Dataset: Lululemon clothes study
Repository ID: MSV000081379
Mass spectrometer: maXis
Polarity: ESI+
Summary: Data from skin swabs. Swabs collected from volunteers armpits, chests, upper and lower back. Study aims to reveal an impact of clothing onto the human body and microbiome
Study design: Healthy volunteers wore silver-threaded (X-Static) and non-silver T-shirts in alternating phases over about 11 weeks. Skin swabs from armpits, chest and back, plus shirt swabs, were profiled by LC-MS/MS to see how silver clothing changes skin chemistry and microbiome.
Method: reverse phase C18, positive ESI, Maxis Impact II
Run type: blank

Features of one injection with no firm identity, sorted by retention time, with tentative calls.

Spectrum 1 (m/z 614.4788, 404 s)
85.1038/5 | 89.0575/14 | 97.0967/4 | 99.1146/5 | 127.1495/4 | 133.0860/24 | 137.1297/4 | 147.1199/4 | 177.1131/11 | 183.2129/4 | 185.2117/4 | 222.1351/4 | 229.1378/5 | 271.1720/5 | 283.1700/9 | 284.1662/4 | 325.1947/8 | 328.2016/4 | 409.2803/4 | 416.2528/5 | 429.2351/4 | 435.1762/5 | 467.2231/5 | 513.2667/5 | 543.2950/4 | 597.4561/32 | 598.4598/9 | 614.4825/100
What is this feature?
Tentative composition C31H68NO10+. This scan alone may not settle the call.

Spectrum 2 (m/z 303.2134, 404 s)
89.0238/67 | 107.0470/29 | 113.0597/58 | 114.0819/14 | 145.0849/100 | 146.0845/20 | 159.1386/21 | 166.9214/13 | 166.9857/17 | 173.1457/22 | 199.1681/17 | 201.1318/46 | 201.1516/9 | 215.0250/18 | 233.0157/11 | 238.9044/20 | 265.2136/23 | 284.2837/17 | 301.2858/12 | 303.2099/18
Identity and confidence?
Ion formula C16H31O5+; adduct and structure open. This scan alone may not settle the call.

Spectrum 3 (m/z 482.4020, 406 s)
111.1173/5 [C8H15+] | 113.1278/7 | 133.0866/16 | 134.0863/10 | 151.0952/8 [C6H15O4+] | 166.0890/5 | 177.1103/19 | 203.0344/6 | 203.1338/5 | 221.1435/6 | 227.2369/7 [C15H31O+] | 233.2258/6 [C17H29+] | 239.1498/9 [C10H23O6+] | 255.2394/7 | 271.1461/5 | 271.2657/6 | 283.1745/31 [C12H27O7+] | 284.1699/7 [C11H26NO7+] | 285.2250/5 | 315.2893/6 | 350.1797/5 | 407.2768/7 | 447.3246/5 | 461.6744/5 | 465.3774/100 [C25H53O7+ loss of NH3] | 466.3820/26 | 467.3897/8 | 482.4032/50 [C25H56NO7+ (precursor)]
What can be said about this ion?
Ion C25H56NO7+, likely [M+NH4]+ of C25H52O7; structure open. Likely class: Organooxygen compounds. This scan alone may not settle the call.
Structure candidates for C25H52O7 [M+NH4]+, most likely first: CCCCCCCCCCCCCOCCOCCOCCOCCOCCOCCO (0.27) | CC(C)CCCCCCCCCCOCCOCCOCCOCCOCCOCCO (0.12) | none of these (0.61)

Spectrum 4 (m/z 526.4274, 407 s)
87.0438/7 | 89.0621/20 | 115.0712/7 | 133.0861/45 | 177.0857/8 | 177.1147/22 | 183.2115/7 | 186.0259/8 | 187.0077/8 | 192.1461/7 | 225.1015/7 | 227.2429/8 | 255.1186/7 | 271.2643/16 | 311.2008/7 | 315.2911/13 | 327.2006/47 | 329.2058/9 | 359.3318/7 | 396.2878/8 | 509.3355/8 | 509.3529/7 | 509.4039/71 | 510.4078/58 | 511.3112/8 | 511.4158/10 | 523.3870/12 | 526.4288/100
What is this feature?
Tentative composition C27H60NO8+. This scan alone may not settle the call.

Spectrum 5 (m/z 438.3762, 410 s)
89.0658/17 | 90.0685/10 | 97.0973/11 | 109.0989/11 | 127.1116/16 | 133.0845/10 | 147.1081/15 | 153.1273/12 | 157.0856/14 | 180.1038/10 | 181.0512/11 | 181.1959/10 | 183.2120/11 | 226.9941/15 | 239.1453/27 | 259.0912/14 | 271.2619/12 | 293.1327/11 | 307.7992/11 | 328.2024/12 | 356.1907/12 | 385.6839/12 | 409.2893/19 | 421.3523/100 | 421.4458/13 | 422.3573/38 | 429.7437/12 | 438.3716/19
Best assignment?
Ion formula C23H52NO6+; adduct and structure open. This scan alone may not settle the call.

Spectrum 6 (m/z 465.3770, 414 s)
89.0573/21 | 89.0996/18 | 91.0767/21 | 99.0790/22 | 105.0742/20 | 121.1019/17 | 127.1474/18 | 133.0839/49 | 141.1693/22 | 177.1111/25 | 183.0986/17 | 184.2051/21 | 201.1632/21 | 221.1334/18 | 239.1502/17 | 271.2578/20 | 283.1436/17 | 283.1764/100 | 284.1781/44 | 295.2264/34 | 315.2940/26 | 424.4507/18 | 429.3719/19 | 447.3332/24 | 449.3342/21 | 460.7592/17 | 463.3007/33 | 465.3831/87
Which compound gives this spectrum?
Tentative composition C25H53O7+. This scan alone may not settle the call. Some main peaks are unassigned, so the spectrum may be mixed.

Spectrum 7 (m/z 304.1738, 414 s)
109.0634/8 [C7H9O+] | 113.0609/100 [C6H9O2+] | 113.1015/8 | 114.0481/10 | 153.0064/8 | 222.0791/8 | 268.1441/12 | 304.1760/5 [C14H26NO6+ (precursor)]
Which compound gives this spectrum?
[M+NH4]+ of C14H22O6; best candidate, uncertain: C=C(C)C(=O)OCCOCCOCCOC(=O)C(=C)C.

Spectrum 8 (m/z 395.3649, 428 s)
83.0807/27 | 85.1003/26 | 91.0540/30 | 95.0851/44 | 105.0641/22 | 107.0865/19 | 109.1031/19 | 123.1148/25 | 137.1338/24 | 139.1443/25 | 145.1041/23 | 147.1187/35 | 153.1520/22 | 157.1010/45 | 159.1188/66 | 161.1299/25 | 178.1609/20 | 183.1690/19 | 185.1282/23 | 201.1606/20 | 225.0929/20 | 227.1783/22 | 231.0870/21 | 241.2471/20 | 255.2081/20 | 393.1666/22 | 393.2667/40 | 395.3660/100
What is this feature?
Tentative composition C29H47+. This scan alone may not settle the call. Some main peaks are unassigned, so the spectrum may be mixed.

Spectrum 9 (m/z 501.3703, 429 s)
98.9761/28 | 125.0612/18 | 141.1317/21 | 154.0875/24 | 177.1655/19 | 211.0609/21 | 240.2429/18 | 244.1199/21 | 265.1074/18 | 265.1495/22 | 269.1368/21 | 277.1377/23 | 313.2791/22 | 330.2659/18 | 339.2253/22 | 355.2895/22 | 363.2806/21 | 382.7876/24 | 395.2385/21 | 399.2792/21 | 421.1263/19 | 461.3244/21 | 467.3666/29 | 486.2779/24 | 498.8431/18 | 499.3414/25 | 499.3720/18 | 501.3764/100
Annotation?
Tentative composition C26H54NaO7+. Another ion of the same compound would help confirm this. Some main peaks are unassigned, so the spectrum may be mixed.

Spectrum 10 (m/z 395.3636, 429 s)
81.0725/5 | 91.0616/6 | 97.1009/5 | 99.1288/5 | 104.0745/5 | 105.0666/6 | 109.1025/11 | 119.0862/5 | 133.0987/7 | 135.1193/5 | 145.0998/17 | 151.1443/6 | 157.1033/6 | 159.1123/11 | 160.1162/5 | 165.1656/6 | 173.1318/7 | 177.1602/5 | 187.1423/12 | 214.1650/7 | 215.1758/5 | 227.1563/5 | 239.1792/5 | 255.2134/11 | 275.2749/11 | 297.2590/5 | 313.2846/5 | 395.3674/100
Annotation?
Tentative composition C29H47+. This scan alone may not settle the call.

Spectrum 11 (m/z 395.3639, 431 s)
83.0859/4 [C6H11+] | 85.0964/6 | 94.0732/4 | 95.0705/4 | 95.0847/8 [C7H11+] | 105.0786/4 | 109.0995/5 [C8H13+] | 111.1163/7 [C8H15+] | 131.0863/5 [C10H11+] | 133.0849/4 | 133.1010/7 [C10H13+] | 134.1069/4 | 145.0786/4 | 145.1017/11 [C11H13+] | 147.1161/7 [C11H15+] | 157.1022/6 [C12H13+] | 159.1173/9 [C12H15+] | 173.1342/6 [C13H17+] | 179.1772/4 | 187.1482/7 [C14H19+] | 199.1477/13 [C15H19+] | 213.1643/6 [C16H21+] | 255.1023/4 | 255.2095/10 [C19H27+] | 290.2919/4 | 301.2892/5 [C22H37+ loss of C7H10] | 377.3434/4 | 395.3671/100 [C29H47+ (precursor)]
What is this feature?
Tentative composition C29H47+. Likely class: Steroids and steroid derivatives. This scan alone may not settle the call.
Structure candidates, most likely first: Ikshusterol, CCC(CCC(C)C1CCC2C3C(O)C=C4CC(O)CCC4(C)C3CCC12C)C(C)C as [M+H-2H2O]+ (0.15) | Stigmast-4-ene-3,6-diol, CCC(CCC(C)C1CCC2C3CC(O)C4=CC(O)CCC4(C)C3CCC12C)C(C)C as [M+H-2H2O]+ (0.04) | CCC(CCC(C)C1CCC2C3C=CC4=CC=CCC4(C)C3CCC12C)C(C)C as [M+H]+ (0.03) | none of these (0.78)

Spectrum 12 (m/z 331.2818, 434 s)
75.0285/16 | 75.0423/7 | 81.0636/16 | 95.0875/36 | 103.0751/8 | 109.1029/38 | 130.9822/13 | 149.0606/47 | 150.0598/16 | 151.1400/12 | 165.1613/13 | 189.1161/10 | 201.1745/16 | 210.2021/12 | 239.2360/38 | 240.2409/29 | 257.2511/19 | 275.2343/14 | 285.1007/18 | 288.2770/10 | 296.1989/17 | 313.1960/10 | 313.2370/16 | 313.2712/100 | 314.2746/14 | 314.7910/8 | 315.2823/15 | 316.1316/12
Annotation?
A weak lead: MG 16:0, C19H38O4, [M+H]+.

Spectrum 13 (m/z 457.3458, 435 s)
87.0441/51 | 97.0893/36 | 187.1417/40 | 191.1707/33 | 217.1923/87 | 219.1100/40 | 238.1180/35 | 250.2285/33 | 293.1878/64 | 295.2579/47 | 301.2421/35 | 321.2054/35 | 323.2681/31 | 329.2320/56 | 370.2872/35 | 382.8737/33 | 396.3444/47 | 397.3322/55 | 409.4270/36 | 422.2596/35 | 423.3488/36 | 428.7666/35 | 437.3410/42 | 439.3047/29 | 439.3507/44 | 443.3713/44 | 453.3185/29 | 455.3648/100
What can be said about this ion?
Tentative composition C24H50NaO6+. Another ion of the same compound would help confirm this.

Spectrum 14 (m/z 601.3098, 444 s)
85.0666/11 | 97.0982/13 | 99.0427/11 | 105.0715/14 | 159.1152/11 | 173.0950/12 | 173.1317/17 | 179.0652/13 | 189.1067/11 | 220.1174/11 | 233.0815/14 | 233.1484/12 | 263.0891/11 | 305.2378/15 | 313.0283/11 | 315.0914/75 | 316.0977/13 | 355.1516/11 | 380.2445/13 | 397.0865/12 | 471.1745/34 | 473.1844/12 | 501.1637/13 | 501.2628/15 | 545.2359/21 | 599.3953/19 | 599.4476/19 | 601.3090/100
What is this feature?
Low-mass fragments fit 85.0666 C5H9O+. Tentative formulas, best first: C30H46N2NaO9+, score 0.09.

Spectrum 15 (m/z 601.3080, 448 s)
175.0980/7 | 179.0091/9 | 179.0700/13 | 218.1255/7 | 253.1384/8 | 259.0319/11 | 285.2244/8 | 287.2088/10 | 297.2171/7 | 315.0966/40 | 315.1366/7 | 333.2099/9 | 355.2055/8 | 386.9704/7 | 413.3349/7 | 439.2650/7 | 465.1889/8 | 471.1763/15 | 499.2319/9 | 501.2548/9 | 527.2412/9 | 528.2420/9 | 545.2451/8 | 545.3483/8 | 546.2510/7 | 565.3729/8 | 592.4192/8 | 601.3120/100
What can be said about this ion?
Neutral losses: C4H8 to 545.2451.
